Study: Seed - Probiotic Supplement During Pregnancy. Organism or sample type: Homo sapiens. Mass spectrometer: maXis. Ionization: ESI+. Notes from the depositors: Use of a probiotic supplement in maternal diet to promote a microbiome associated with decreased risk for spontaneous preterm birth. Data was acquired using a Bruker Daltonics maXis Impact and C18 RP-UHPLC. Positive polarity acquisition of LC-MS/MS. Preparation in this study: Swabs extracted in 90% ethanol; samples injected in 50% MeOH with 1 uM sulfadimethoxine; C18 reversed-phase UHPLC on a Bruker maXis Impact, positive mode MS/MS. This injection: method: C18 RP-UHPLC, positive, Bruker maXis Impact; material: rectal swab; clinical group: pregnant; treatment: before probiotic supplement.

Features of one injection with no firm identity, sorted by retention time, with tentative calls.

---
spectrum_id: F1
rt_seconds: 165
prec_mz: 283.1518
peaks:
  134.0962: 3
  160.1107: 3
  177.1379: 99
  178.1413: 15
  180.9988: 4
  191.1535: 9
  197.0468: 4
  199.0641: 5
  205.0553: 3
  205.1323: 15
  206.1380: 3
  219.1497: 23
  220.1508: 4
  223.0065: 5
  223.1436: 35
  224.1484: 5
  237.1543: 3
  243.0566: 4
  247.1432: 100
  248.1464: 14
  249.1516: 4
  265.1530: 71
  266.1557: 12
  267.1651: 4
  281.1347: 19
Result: Ion formula probably C13H24NaO5+. This scan alone may not settle the call. Much of the strong signal is not assigned to this ion.

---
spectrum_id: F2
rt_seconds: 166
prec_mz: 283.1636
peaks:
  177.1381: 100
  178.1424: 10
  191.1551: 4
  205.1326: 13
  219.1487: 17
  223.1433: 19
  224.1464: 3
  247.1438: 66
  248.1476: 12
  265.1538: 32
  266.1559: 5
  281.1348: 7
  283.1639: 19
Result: Mass differences fit H2O to 265.1538, C2H4O2 to 223.1433, CH2O2 + H2O to 219.1487. Formula candidates: C14H23N2O4+, score 0.68. The first would be C14H22N2O4 as [M+H]+. Under C14H23N2O4+: main product ions: 265.1538 C14H21N2O3+, 247.1438 C14H19N2O2+, 223.1433 C12H19N2O2+, 219.1487 C13H19N2O+, 205.1326 C12H17N2O+, 191.1551 C12H19N2+, 177.1381 C11H17N2+.

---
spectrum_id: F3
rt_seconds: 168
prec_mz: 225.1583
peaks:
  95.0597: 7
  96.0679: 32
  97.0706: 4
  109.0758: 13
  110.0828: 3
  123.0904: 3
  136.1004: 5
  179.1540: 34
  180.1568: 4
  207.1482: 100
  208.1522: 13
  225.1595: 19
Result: Tentatively 8-(1-methylimidazol-2-yl)octanoic acid, Cn1ccnc1CCCCCCCC(=O)O (C12H20N2O2, [M+H]+). Confidence 0.50.
Peak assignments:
95.0597: C5H7N2+ (C7H14O2 lost)
109.0758: C6H9N2+ (C6H12O2 lost)
179.1540: C11H19N2+ (CH2O2 lost)
207.1482: C12H19N2O+ (H2O lost)
225.1595: C12H21N2O2+ (precursor)
Chance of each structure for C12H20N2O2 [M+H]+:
8-(1-methylimidazol-2-yl)octanoic acid, Cn1ccnc1CCCCCCCC(=O)O: 50%
not listed: 50%

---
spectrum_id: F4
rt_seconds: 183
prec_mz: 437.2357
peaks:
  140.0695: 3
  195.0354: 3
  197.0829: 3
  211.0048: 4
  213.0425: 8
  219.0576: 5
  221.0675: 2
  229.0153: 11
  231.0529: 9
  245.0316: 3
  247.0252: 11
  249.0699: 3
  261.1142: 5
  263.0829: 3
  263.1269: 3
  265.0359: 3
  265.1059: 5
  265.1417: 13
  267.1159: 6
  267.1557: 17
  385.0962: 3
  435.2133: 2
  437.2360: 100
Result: Ion formula probably C18H38NaO10+. Another ion of the same compound would help confirm this.

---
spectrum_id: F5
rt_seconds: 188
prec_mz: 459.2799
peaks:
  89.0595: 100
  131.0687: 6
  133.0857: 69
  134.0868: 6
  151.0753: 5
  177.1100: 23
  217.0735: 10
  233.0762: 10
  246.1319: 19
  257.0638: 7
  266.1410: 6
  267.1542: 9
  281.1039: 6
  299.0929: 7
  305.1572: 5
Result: Likely decaethylene glycol, OCCOCCOCCOCCOCCOCCOCCOCCOCCOCCO (C20H42O11, [M+H]+). This scan alone may not settle the call. Confidence 0.79.
Peak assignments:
89.0595: C4H9O2+ from *CCOCCO
131.0687: C6H11O3+
133.0857: C6H13O3+ from *CCOCCOCCO
151.0753: C9H11O2+
177.1100: C8H17O4+ from *CCOCCOCCOCCO
Chance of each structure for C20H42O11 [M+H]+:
decaethylene glycol, OCCOCCOCCOCCOCCOCCOCCOCCOCCOCCO: 79%
not listed: 21%

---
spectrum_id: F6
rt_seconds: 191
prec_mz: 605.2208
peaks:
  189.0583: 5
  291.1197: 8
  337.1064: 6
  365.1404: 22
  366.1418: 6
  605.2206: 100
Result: Tentatively Lyoniresinol 9'-glucoside, COc1cc(C2c3c(cc(OC)c(O)c3OC)CC(CO)C2COC2OC(CO)C(O)C(O)C2O)cc(OC)c1O or a related isomer (C28H38O13, [M+Na]+). This scan alone may not settle the call. Confidence 0.61.
Chance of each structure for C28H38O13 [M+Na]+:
Lyoniresinol 9'-glucoside, COc1cc(C2c3c(cc(OC)c(O)c3OC)CC(CO)C2COC2OC(CO)C(O)C(O)C2O)cc(OC)c1O: 61%
Lyoniresinol 9-glucoside, COc1cc(C2c3c(cc(OC)c(O)c3OC)CC(COC3OC(CO)C(O)C(O)C3O)C2CO)cc(OC)c1O: 10%
not listed: 29%

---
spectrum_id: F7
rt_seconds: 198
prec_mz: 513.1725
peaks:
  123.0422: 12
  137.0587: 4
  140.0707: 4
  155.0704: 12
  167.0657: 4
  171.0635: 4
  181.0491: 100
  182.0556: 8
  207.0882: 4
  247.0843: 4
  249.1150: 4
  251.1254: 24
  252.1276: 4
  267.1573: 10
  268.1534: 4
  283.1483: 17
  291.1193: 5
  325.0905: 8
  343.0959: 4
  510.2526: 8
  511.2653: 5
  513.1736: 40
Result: Formula candidates: C22H29N2O12+, score 0.09.

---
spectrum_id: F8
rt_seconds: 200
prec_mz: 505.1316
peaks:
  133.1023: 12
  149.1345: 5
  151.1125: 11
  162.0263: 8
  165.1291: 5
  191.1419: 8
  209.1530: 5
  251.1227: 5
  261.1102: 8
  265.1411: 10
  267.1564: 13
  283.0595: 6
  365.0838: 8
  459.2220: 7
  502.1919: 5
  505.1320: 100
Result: Ion formula C22H26NaO12+; adduct and structure open. This scan alone may not settle the call. Confidence 0.97.
Peak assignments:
133.1023: C10H13+
151.1125: C10H15O+
209.1530: C13H21O2+
251.1227: C12H20NaO4+
505.1320: C22H26NaO12+ (precursor)
